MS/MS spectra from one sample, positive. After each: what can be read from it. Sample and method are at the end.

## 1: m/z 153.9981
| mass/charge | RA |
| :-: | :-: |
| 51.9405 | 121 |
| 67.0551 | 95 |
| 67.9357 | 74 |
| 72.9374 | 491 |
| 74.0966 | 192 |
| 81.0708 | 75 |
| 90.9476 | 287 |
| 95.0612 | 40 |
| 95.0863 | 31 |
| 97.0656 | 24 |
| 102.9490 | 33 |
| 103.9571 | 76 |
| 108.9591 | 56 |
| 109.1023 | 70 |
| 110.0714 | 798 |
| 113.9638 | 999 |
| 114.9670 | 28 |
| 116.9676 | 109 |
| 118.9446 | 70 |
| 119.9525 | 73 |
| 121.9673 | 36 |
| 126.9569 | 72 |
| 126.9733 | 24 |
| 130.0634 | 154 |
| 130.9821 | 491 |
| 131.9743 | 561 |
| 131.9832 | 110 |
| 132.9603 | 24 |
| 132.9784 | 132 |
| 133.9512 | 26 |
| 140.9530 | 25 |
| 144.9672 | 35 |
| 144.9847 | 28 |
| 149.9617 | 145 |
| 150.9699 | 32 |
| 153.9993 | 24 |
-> Reads as inorganic or metal-containing ion. Confidence 0.80. tR 1.0 min.

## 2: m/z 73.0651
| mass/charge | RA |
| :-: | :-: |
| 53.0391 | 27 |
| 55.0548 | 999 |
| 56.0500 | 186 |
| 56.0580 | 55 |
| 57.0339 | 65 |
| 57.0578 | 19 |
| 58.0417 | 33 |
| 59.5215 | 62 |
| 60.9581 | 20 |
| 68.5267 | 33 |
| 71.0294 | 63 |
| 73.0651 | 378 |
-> Likely formula C4H8O ([M+H]+, ion C4H9O+). Likely class: Organooxygen compounds. Confidence 0.99. tR 1.0 min.
Candidates for C4H8O [M+H]+, with the chance of each: 2-methylpropanal, CC(C)C=O: 0.39 | Butanone, CCC(C)=O: 0.11 | something else: 0.50
Assigned peaks: 55.0548 C4H7+ (H2O lost) | 57.0339 C3H5O+ (CH4 lost) | 73.0651 C4H9O+ (precursor)

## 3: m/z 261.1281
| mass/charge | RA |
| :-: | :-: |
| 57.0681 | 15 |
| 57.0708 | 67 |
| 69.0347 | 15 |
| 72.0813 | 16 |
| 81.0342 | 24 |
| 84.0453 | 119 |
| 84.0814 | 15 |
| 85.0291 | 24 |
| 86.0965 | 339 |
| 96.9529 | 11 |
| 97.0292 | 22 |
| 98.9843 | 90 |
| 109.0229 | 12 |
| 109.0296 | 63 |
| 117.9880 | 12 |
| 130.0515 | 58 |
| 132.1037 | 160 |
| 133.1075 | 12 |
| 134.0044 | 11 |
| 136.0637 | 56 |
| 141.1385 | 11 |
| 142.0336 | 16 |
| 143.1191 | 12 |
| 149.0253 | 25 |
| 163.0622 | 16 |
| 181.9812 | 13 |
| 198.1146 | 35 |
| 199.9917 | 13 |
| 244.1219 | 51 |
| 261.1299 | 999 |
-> Small ions: 97.0292 C5H5O2+, 86.0965 C5H12N+, 85.0291 C4H5O2+, 84.0453 C4H6NO+, 81.0342 C5H5O+, 57.0708 C4H9+. Commonly read as 86.0965 (leucine or isoleucine immonium), 84.0453 (glutamate or glutamine fragment), though other structures fit. tR 1.0 min.

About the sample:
Source: Mus musculus
MS platform: Q-Exactive
Study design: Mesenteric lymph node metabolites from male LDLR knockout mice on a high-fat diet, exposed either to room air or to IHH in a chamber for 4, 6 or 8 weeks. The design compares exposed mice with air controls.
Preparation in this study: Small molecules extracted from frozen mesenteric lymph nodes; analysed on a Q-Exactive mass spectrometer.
Material: mesenteric lymph node
Medium: high-fat diet
Time: 4 weeks
Latitude and longitude as deposited: 32.84 N, 117.26 W
Treatment: room air control
Genotype: LDLR knockout
Title: Mouse Mesenteric Lymph Node Metabolites
Tags: Mouse, Lymph Node
